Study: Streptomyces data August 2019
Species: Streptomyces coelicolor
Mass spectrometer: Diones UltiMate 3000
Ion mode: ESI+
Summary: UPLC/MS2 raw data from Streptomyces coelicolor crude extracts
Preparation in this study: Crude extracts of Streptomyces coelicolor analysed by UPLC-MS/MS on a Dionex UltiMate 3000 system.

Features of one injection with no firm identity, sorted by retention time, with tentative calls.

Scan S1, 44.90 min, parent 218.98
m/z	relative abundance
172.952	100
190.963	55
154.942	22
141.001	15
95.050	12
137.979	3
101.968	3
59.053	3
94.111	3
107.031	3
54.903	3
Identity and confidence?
Reads as inorganic or metal-containing ion. Confidence 0.80.

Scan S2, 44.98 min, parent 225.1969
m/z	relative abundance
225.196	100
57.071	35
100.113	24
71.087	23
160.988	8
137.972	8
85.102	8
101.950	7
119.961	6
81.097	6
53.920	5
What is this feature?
By mass alone: 100.113 C6H14N+, 71.087 C5H11+, 57.071 C4H9+.

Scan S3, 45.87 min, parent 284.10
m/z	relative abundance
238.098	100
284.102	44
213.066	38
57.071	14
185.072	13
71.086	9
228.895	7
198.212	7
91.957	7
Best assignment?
By mass alone: 71.086 C5H11+, 57.071 C4H9+.
